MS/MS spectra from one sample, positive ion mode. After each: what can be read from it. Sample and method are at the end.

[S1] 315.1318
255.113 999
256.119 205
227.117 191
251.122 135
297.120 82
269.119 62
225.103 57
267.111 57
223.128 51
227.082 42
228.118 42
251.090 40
Ion C17H19N2O4+, likely [M+H]+ of C17H18N2O4; structure open. This scan alone may not settle the call. Estimated probability 0.77. Retention time: 156 s.
Peaks: 227.082 C13H11N2O2+ (C4H8O2 lost) | 227.117 C14H15N2O+ (C3H4O3 lost) | 255.113 C15H15N2O2+ (C2H4O2 lost) | 256.119 C15H16N2O2+•

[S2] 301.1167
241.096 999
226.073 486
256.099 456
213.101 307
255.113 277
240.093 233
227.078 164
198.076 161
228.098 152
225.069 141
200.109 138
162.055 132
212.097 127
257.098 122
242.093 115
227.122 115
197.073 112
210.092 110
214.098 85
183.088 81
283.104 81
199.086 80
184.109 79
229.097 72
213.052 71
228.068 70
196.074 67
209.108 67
Ion C16H17N2O4+, likely [M+H]+ of C16H16N2O4; structure open. Estimated probability 0.71. Retention time: 199 s.
Structure candidates for C16H16N2O4 [M+H]+, most likely first: C=CC1=C(C)C(=CC2=NC(=O)C(CCC(=O)O)=C2C)NC1=O (14%) | CCc1cc(=O)n(C)c2c1C(=O)C1=C(NC(O)C=C1C)C2=O (4%) | other (82%)
Peaks: 162.055 C9H8NO2+ | 198.076 C9H12NO4+ | 199.086 C12H11N2O+ | 209.108 C14H13N2+ (C2H4O4 lost) | 213.101 C13H13N2O+ (C3H4O3 lost) | 226.073 C13H10N2O2+• | 229.097 C13H13N2O2+ (C3H4O2 lost) | 241.096 C14H13N2O2+ (C2H4O2 lost) | 242.093 C15H14O3+• | 255.113 C15H15N2O2+ (CH2O2 lost)

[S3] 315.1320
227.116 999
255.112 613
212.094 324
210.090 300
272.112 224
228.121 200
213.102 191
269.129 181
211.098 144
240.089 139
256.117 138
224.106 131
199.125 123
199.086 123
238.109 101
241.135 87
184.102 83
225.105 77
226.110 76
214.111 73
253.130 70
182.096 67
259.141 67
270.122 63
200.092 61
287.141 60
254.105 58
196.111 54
Ion C17H19N2O4+, likely [M+H]+ of C17H18N2O4; structure open. Retention time: 227 s.

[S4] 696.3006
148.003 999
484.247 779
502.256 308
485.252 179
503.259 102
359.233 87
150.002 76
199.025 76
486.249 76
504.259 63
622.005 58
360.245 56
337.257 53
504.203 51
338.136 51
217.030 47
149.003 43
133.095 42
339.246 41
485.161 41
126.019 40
Tentative composition C32H51NNaO12S+. Estimated probability 0.52. Retention time: 232 s.
Peaks: 126.019 C5H4NO3+ | 149.003 C6H6NaOS+ | 150.002 C3H4NO6+ | 217.030 C10H10NaO2S+ | 359.233 C24H32NaO+ | 485.161 C20H30NaO12+

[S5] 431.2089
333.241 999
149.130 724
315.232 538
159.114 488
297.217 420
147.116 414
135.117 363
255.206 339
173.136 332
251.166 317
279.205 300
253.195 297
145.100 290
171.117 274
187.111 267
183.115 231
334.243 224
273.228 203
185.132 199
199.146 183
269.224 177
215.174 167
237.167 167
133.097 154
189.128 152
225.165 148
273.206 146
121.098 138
Low-mass fragments fit 171.117 C13H15+, 147.116 C11H15+, 135.117 C10H15+, 133.097 C5H13N2O2+. Formula: undetermined. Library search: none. Retention time: 237 s.

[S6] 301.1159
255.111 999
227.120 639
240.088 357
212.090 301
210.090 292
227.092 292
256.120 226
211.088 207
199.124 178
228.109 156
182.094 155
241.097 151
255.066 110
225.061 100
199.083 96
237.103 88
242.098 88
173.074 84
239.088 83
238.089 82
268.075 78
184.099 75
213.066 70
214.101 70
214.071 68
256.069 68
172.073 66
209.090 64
Ion C16H17N2O4+, likely [M+H]+ of C16H16N2O4; structure open. Estimated probability 0.76. Retention time: 242 s.
Peaks: 182.094 C10H14O3+• | 210.090 C14H12NO+ (C2H5NO3 lost) | 212.090 C10H14NO4+ (C6H3N lost) | 213.066 C12H9N2O2+ (C4H8O2 lost) | 237.103 C15H13N2O+ (CH2O2 + H2O lost) | 240.088 C14H12N2O2+• | 241.097 C14H13N2O2+ (C2H4O2 lost) | 255.066 C15H11O4+ (CH6N2 lost) | 255.111 C15H15N2O2+ (CH2O2 lost) | 256.120 C15H16N2O2+•

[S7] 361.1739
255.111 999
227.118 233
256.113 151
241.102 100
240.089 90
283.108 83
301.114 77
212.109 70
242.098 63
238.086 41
Tentative composition C19H25N2O5+. This scan alone may not settle the call. Estimated probability 0.68. Retention time: 243 s.
Peaks: 227.118 C14H15N2O+ | 255.111 C15H15N2O2+ | 283.108 C16H15N2O3+ (C3H10O2 lost)

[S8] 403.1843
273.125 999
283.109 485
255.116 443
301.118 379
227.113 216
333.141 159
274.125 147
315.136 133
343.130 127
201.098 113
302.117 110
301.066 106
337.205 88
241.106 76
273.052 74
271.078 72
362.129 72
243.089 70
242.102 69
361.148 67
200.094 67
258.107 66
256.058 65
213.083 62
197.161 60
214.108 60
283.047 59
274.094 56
Ion formula C21H27N2O6+; adduct and structure open. This scan alone may not settle the call. Retention time: 243 s.

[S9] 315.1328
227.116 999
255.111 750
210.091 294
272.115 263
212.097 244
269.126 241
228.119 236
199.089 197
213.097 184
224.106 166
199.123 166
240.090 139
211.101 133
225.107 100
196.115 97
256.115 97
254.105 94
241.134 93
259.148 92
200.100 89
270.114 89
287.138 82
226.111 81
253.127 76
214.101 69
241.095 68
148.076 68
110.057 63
Ion C17H19N2O4+, likely [M+H]+ of C17H18N2O4; structure open. Retention time: 255 s.

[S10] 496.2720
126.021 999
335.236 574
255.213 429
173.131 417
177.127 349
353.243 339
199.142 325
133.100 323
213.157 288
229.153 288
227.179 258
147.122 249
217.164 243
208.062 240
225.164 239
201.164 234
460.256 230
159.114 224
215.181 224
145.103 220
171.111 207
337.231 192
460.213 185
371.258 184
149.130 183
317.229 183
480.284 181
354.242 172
Ion formula C26H42NO6S+; adduct and structure open. Retention time: 261 s.

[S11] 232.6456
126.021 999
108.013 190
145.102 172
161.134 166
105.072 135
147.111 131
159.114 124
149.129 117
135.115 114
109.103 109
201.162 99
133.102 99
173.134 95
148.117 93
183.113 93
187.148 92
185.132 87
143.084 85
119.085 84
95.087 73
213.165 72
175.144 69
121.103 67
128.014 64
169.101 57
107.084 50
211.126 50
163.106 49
Formula: undetermined. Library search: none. Retention time: 282 s.

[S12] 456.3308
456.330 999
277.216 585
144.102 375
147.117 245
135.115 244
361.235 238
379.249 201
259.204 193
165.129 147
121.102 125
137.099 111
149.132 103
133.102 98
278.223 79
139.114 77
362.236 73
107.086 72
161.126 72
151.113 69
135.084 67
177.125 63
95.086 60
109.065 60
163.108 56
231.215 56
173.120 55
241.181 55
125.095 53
Tentative composition C25H46NO6+. Estimated probability 0.80. Retention time: 297 s.
Peaks: 95.086 C7H11+ | 107.086 C8H11+ | 109.065 C7H9O+ | 133.102 C10H13+ | 144.102 C7H14NO2+ | 147.117 C11H15+ | 149.132 C11H17+ | 277.216 C18H29O2+ | 278.223 C18H30O2+• | 361.235 C22H33O4+ (C3H13NO2 lost) | 379.249 C22H35O5+ (C3H11NO lost) | 456.330 C25H46NO6+ precursor

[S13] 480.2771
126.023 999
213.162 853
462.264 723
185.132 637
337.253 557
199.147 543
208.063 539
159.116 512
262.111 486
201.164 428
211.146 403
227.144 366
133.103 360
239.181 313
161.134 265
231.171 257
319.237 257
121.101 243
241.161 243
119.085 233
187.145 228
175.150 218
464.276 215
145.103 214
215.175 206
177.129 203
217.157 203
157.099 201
Ion formula C26H42NO5S+; adduct and structure open. Estimated probability 0.97. Retention time: 301 s.
Peaks: 119.085 C9H11+ | 121.101 C9H13+ | 133.103 C7H17S+ | 145.103 C8H17S+ | 159.116 C12H15+ | 185.132 C14H17+ | 199.147 C15H19+ | 201.164 C15H21+ | 208.063 C7H14NO4S+ | 217.157 C15H21O+ | 241.161 C14H25OS+ | 262.111 C11H20NO4S+ | 337.253 C24H33O+ | 462.264 C26H40NO4S+ (H2O lost)

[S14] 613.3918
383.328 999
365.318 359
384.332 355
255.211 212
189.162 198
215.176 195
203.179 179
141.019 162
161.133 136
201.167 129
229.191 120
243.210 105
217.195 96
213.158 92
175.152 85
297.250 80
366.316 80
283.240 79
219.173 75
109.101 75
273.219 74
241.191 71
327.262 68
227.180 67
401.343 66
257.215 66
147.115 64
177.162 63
Ion formula C33H57O10+; adduct and structure open. This scan alone may not settle the call. Retention time: 303 s.

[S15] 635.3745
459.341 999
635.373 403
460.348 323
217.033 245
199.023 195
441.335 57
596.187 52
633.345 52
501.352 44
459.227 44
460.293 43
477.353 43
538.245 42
Tentative composition C35H55O10+. This scan alone may not settle the call. Much of the strong signal is not assigned to this ion. Retention time: 304 s.

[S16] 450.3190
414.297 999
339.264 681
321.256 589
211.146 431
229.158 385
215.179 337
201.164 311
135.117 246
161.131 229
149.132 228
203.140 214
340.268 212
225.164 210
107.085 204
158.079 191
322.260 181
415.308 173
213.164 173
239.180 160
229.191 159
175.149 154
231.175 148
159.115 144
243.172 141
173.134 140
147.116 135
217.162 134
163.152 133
Ion formula C26H44NO5+; adduct and structure open. Retention time: 306 s.

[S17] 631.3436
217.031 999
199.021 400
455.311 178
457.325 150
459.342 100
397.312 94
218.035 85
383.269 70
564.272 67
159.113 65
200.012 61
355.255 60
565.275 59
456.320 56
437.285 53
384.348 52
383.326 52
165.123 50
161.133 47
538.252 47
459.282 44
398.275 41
Ion C33H52NaO10+, likely [M+Na]+ of C33H52O10; structure open. Estimated probability 0.72. Retention time: 309 s.
Peaks: 161.133 C12H17+ | 199.021 C6H8NaO6+ | 217.031 C6H10NaO7+ | 383.326 C25H44NaO+ | 437.285 C23H42NaO6+ | 455.311 C27H44NaO4+ | 459.342 C27H48NaO4+

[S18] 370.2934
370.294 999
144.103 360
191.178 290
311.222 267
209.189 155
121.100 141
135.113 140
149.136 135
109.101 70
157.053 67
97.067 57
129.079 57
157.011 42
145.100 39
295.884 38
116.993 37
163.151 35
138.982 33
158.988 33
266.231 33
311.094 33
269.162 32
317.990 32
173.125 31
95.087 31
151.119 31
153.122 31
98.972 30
Ion formula C21H40NO4+; adduct and structure open. This scan alone may not settle the call. Estimated probability 0.96. Retention time: 313 s.
Peaks: 109.101 C8H13+ | 144.103 C7H14NO2+ | 145.100 C11H13+ | 209.189 C14H25O+ | 311.222 C18H31O4+ (C3H9N lost) | 370.294 C21H40NO4+ precursor

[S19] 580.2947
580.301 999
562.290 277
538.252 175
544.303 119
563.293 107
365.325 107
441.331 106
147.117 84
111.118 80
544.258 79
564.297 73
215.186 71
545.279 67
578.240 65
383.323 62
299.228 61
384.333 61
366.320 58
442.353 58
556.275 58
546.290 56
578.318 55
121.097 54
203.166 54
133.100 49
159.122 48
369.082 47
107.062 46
Low-mass fragments fit 147.117 C11H15+, 121.097 C4H13N2O2+. Formula: undetermined. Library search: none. Retention time: 327 s.

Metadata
Source given for the study: animalia
Acquired on: maXis
Preparation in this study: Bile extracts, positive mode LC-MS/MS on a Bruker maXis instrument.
Material: bile
Method: positive mode LC-MS/MS, maXis
Dataset: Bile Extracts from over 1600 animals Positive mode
Keywords: Bile Acids, Animals, Bile Salts
